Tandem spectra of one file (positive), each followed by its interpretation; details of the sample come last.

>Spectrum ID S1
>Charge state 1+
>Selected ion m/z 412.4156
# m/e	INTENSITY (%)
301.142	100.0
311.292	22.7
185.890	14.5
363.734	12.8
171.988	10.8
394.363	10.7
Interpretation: Ion formula probably C26H54NO2+. tR 1767 s.

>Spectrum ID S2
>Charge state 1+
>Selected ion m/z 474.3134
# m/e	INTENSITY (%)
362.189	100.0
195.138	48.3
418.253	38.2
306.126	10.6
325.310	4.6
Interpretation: Ranked ion formulas (unconfirmed): C28H45NO3P+ (score 0.22, explains 82%). tR 1783 s.

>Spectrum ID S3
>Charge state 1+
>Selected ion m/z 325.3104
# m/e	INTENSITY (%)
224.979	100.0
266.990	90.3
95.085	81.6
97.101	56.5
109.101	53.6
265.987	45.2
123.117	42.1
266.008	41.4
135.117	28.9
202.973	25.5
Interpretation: Ion formula C21H41O2+; adduct and structure open. A better scan would help confirm this. tR 1796 s.

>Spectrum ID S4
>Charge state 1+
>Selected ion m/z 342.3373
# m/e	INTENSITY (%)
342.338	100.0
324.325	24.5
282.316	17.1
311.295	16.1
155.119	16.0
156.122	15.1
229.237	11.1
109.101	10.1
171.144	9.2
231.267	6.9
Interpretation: Ion C21H44NO2+, likely [M+H]+ of C21H43NO2; structure open. tR 1802 s.

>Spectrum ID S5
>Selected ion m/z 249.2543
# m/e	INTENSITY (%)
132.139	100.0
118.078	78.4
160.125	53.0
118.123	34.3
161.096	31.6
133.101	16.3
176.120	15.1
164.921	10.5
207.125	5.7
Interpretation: Fragments with one fitting formula: 132.139 C7H18NO+, 118.123 C6H16NO+. tR 1807 s.

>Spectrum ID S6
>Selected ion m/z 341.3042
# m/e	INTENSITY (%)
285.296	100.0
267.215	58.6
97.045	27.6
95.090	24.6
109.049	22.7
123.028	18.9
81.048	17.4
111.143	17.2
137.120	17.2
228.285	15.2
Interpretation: Ion formula C21H41O3+; adduct and structure open. A better scan would help confirm this. Much of the strong signal is not assigned to this ion. tR 1816 s.

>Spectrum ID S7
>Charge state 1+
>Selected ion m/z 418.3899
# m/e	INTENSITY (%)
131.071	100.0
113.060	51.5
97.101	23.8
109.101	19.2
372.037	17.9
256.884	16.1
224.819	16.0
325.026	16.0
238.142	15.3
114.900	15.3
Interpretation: Fragments with one fitting formula: 131.071 C6H11O3+, 113.060 C6H9O2+, 109.101 C8H13+, 97.101 C7H13+. Ranked ion formulas (unconfirmed): C24H52NO4+ (score 0.24, explains 38%). tR 1825 s.

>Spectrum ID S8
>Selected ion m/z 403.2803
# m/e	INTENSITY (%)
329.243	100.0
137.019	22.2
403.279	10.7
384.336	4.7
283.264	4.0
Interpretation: Ranked ion formulas (unconfirmed): C20H39N2O6+ (score 0.63, explains 62%). The first would be C20H38N2O6 as [M+H]+. Under C20H39N2O6+: fragments: 329.243 C17H33N2O4+, 283.264 C18H35O2+, 137.019 C2H5N2O5+. tR 1849 s.

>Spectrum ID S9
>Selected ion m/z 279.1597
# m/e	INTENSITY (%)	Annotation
149.024	100.0	C8H5O3+
261.258	10.3
266.186	7.9
217.755	7.3
184.071	6.8
219.846	6.2
176.165	6.1
Interpretation: Ion C16H23O4+, likely [M+H]+ of C16H22O4; structure open. Estimated probability 0.88. tR 1856 s.
Possible structures for C16H22O4 [M+H]+ (probability): Diisobutyl phthalate, CC(C)COC(=O)c1ccccc1C(=O)OCC(C)C: 0.29; Dibutyl phthalate, CCCCOC(=O)c1ccccc1C(=O)OCCCC: 0.06; Octyl hydrogen phthalate, CCCCCCCCOC(=O)c1ccccc1C(=O)O: 0.06; 2-Methyl butyl propyl phthalate, CCCOC(=O)c1ccccc1C(=O)OCC(C)CC: 0.03; other: 0.56

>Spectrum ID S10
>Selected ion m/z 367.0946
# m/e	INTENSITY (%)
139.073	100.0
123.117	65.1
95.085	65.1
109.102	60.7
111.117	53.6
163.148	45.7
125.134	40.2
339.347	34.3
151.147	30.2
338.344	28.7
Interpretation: Fragments with one fitting formula: 163.148 C12H19+, 123.117 C9H15+, 111.117 C8H15+, 109.102 C8H13+, 95.085 C7H11+. tR 1860 s.

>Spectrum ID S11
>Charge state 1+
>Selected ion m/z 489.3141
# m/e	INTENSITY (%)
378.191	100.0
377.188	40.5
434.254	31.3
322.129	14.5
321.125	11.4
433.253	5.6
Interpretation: Ion formula C29H46O4P+; adduct and structure open. A better scan would help confirm this. Much of the strong signal is not assigned to this ion. tR 1867 s.

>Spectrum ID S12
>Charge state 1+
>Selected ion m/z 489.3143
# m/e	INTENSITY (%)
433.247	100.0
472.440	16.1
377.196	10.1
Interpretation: Ion formula C29H46O4P+; adduct and structure open. A better scan would help confirm this. tR 1874 s.

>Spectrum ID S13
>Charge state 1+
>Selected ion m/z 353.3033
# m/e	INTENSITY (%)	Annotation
353.304	100.0	C22H41O3+ (precursor)
109.101	26.6	C8H13+
95.086	15.1	C7H11+
97.101	14.9	C7H13+
123.117	13.0	C9H15+
111.117	10.4	C8H15+
137.133	8.4	C10H17+
121.101	7.6	C9H13+
135.117	7.5	C10H15+
149.134	6.6	C11H17+
Interpretation: Ion formula probably C22H41O3+. Estimated probability 0.80. tR 1913 s.

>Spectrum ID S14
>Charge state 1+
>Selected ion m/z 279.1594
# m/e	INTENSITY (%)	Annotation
149.024	100.0	C8H5O3+
233.021	4.2
Interpretation: Ion C16H23O4+, likely [M+H]+ of C16H22O4; structure open. Class: Benzene and substituted derivatives. Estimated probability 0.79. tR 1917 s.
Possible structures for C16H22O4 [M+H]+ (probability): Dibutyl phthalate, CCCCOC(=O)c1ccccc1C(=O)OCCCC: 0.30; Diisobutyl phthalate, CC(C)COC(=O)c1ccccc1C(=O)OCC(C)C: 0.07; Octyl hydrogen phthalate, CCCCCCCCOC(=O)c1ccccc1C(=O)O: 0.07; other: 0.56

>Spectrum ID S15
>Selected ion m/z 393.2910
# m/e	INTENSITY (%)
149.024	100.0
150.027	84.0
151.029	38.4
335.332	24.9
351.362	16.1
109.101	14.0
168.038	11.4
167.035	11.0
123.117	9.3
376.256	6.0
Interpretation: Fragments with one fitting formula: 123.117 C9H15+, 109.101 C8H13+. tR 1918 s.

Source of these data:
Species: Homo sapiens
Acquired on: LTQ Orbitrap Velos
Preparation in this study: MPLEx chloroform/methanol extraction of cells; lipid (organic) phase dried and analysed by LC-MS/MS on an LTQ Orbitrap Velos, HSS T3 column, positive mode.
Material: primary lung fibroblasts
Method: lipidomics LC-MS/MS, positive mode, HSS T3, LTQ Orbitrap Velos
Treatment: mock infection (no virus)
Time: 24 h
Dataset: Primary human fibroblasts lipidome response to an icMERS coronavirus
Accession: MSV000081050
